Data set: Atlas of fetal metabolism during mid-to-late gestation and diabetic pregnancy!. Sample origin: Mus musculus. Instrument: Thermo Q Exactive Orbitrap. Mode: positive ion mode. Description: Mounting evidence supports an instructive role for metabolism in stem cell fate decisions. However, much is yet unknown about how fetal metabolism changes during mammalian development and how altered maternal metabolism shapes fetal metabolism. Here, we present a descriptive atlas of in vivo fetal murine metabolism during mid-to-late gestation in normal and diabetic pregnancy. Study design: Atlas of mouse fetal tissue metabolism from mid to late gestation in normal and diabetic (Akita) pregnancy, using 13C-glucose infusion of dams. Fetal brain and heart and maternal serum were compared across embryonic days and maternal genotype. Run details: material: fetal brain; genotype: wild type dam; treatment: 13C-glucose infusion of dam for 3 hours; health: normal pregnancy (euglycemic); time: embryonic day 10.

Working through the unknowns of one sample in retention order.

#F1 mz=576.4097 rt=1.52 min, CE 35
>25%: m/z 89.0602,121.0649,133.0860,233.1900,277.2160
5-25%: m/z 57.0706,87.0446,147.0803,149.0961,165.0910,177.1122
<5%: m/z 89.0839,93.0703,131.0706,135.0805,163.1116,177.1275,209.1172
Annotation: Tentatively Anapoe-X-114, CC(C)(C)CC(C)(C)c1ccc(OCCOCCOCCOCCOCCOCCOCCOCCO)cc1 (C30H54O9, [M+NH4]+). Estimated probability 0.52.
Candidates for C30H54O9 [M+NH4]+, with the chance of each: Anapoe-X-114, CC(C)(C)CC(C)(C)c1ccc(OCCOCCOCCOCCOCCOCCOCCOCCO)cc1: 0.52; CCCCCCCCc1ccc(OCCOCCOCCOCCOCCOCCOCCOCCO)cc1: 0.11; other: 0.37
Peak assignments: 57.0706 = C4H9+; 87.0446 = C4H7O2+; 89.0602 = C4H9O2+; 121.0649 = C8H9O+; 133.0860 = C6H13O3+; 147.0803 = C10H11O+; 149.0961 = C10H13O+; 163.1116 = C11H15O+; 165.0910 = C10H13O2+; 177.1122 = C8H17O4+; 177.1275 = C12H17O+; 233.1900 = C16H25O+; 277.2160 = C18H29O2+

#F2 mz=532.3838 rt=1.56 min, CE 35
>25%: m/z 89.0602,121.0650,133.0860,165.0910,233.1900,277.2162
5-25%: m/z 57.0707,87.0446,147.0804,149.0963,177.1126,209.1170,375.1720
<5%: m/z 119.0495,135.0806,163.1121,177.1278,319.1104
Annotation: Likely CC(C)(C)CC(C)(C)c1ccc(OCCOCCOCCOCCOCCOCCOCCO)cc1 (C28H50O8, [M+NH4]+). Estimated probability 0.78.
Candidates for C28H50O8 [M+NH4]+, with the chance of each: CC(C)(C)CC(C)(C)c1ccc(OCCOCCOCCOCCOCCOCCOCCO)cc1: 0.78; other: 0.22
Peak assignments: 57.0707 = C4H9+ (*C(C)(C)C); 87.0446 = C4H7O2+; 121.0650 = C8H9O+; 147.0804 = C10H11O+; 149.0963 = C10H13O+; 165.0910 = C10H13O2+; 209.1170 = C12H17O3+; 233.1900 = C16H25O+ (*CCOc1ccc(C(C)(C)CC(C)(C)C)cc1); 277.2162 = C18H29O2+ (*CCOCCOc1ccc(C(C)(C)CC(C)(C)C)cc1)

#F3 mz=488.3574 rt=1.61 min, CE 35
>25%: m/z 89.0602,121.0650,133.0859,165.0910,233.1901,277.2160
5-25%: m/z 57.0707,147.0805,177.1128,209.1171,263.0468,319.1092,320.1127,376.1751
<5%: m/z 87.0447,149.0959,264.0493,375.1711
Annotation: Likely CC(C)(C)CC(C)(C)c1ccc(OCCOCCOCCOCCOCCOCCO)cc1 (C26H46O7, [M+NH4]+). Likely class: Benzene and substituted derivatives. Estimated probability 0.76.
Candidates for C26H46O7 [M+NH4]+, with the chance of each: CC(C)(C)CC(C)(C)c1ccc(OCCOCCOCCOCCOCCOCCO)cc1: 0.76; other: 0.24
Peak assignments: 57.0707 = C4H9+ (*C(C)(C)C); 87.0447 = C4H7O2+; 121.0650 = C8H9O+; 147.0805 = C10H11O+; 149.0959 = C10H13O+; 165.0910 = C10H13O2+; 209.1171 = C12H17O3+; 233.1901 = C16H25O+ (*CCOc1ccc(C(C)(C)CC(C)(C)C)cc1)

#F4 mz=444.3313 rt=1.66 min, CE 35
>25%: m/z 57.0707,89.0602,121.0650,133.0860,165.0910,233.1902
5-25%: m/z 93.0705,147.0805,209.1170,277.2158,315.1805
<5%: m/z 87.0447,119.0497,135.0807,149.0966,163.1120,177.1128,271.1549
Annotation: Likely CC(C)(C)CC(C)(C)c1ccc(OCCOCCOCCOCCOCCO)cc1 (C24H42O6, [M+NH4]+). Likely class: Benzene and substituted derivatives. Estimated probability 0.75.
Candidates for C24H42O6 [M+NH4]+, with the chance of each: CC(C)(C)CC(C)(C)c1ccc(OCCOCCOCCOCCOCCO)cc1: 0.75; other: 0.25
Peak assignments: 57.0707 = C4H9+ (*C(C)(C)C); 93.0705 = C7H9+; 121.0650 = C8H9O+; 147.0805 = C10H11O+; 165.0910 = C10H13O2+; 209.1170 = C12H17O3+; 233.1902 = C16H25O+ (*CCOc1ccc(C(C)(C)CC(C)(C)C)cc1); 315.1805 = C16H27O6+ (*c1ccc(OCCOCCOCCOCCOCCO)cc1)

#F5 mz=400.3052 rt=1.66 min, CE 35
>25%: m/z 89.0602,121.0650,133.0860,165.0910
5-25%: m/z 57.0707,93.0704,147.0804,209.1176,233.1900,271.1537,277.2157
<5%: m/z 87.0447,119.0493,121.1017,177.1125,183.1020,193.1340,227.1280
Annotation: Likely Triton X-45(n=4), CC(C)(C)CC(C)(C)c1ccc(OCCOCCOCCOCCO)cc1 (C22H38O5, [M+NH4]+). Likely class: Benzene and substituted derivatives. Estimated probability 0.78.
Candidates for C22H38O5 [M+NH4]+, with the chance of each: Triton X-45(n=4), CC(C)(C)CC(C)(C)c1ccc(OCCOCCOCCOCCO)cc1: 0.78; other: 0.22
Peak assignments: 57.0707 = C4H9+ (*C(C)(C)C); 93.0704 = C7H9+; 121.0650 = C8H9O+; 147.0804 = C10H11O+; 165.0910 = C10H13O2+; 209.1176 = C12H17O3+; 271.1537 = C14H23O5+ (*c1ccc(OCCOCCOCCOCCO)cc1)

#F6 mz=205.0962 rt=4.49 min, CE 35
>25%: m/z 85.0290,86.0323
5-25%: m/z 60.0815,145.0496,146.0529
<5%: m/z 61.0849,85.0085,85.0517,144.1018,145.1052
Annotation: Fragments with one fitting formula: 85.0290 C4H5O2+, 60.0815 C3H10N+. Possible markers: 85.0290 (the acylcarnitine marker). The spectrum may be mixed.

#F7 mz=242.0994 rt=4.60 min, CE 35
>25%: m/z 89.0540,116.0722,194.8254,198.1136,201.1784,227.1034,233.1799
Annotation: Ion formula C9H17NNaO5+; adduct and structure open. Another ion of the same compound would help confirm this. Much of the strong signal is not assigned to this ion.

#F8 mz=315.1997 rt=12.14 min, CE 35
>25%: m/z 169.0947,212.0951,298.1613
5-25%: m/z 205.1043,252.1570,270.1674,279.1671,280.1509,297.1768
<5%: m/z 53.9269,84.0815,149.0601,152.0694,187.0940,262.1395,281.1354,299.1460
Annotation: Ion formula C12H28N4NaO4+; adduct and structure open.
